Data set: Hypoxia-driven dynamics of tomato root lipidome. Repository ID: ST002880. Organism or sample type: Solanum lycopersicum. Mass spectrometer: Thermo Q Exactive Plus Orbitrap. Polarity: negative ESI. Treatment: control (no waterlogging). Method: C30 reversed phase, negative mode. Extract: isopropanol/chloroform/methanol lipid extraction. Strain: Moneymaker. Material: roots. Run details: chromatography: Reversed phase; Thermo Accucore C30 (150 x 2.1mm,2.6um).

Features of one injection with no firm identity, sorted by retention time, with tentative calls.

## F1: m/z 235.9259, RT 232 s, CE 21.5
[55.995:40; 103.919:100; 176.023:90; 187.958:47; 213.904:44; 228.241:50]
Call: Reads as inorganic or metal-containing ion. This scan alone may not settle the call.

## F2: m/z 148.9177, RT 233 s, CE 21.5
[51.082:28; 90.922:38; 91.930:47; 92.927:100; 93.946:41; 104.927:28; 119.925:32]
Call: Reads as inorganic or metal-containing ion.

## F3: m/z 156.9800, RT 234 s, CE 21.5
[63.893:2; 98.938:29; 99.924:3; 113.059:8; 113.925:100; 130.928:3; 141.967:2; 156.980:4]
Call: Reads as inorganic or metal-containing ion.

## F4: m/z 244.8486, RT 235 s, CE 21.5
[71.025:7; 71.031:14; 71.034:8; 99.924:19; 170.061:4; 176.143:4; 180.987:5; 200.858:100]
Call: Reads as inorganic or metal-containing ion.

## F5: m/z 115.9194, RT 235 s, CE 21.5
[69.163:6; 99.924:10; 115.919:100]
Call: Reads as inorganic or metal-containing ion. This scan alone may not settle the call.

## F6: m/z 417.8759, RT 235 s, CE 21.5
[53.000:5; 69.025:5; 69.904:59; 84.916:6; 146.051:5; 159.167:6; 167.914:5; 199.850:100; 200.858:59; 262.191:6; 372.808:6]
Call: Reads as inorganic or metal-containing ion.

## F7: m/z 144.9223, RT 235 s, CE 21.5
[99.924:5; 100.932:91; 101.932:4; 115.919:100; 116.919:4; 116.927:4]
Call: Reads as inorganic or metal-containing ion.

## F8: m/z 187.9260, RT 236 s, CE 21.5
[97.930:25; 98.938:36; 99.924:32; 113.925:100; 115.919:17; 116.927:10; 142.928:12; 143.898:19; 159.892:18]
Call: Reads as inorganic or metal-containing ion.

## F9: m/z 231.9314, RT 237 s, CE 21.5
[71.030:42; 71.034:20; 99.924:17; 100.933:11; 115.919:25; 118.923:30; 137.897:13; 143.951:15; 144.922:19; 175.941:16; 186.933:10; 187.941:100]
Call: Reads as inorganic or metal-containing ion.

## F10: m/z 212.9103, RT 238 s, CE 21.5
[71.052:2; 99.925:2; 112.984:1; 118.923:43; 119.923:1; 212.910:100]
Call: Reads as inorganic or metal-containing ion.

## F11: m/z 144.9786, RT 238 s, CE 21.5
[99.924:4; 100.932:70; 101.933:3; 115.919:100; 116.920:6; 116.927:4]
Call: Reads as inorganic or metal-containing ion. The spectrum may be mixed.

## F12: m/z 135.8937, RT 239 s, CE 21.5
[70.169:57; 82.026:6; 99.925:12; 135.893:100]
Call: Reads as inorganic or metal-containing ion. This scan alone may not settle the call.

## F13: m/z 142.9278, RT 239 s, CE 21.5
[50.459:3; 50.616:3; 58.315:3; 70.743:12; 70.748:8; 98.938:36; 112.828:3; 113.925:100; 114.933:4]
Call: Reads as inorganic or metal-containing ion. This scan alone may not settle the call.

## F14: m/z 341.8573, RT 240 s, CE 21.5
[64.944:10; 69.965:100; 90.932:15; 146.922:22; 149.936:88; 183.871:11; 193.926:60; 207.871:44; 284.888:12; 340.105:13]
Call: Reads as inorganic or metal-containing ion.

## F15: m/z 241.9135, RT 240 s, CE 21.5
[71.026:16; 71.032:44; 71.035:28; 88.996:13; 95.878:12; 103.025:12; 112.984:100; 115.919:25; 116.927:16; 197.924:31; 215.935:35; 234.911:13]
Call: Reads as inorganic or metal-containing ion.

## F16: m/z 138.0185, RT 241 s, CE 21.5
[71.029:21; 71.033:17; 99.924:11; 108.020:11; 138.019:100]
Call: Reads as inorganic or metal-containing ion. This scan alone may not settle the call.

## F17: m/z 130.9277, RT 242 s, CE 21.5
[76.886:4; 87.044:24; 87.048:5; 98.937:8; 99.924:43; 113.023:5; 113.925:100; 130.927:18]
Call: Reads as inorganic or metal-containing ion.

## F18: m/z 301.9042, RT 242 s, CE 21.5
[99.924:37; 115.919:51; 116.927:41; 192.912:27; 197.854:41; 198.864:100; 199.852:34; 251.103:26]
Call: Reads as inorganic or metal-containing ion.

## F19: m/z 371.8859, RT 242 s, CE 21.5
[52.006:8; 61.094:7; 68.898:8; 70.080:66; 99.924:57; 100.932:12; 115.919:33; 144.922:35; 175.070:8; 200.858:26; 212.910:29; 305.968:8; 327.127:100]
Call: Reads as inorganic or metal-containing ion. The spectrum may be mixed.

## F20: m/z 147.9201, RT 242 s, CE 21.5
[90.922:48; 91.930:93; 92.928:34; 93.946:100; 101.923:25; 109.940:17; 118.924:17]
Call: Reads as inorganic or metal-containing ion.

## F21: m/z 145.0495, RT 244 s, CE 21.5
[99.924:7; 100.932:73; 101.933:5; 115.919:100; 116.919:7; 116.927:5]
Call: Reads as inorganic or metal-containing ion. The spectrum may be mixed.

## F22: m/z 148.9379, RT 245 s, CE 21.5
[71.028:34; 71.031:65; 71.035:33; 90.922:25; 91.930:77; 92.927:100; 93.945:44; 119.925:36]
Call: Reads as inorganic or metal-containing ion. The spectrum may be mixed.
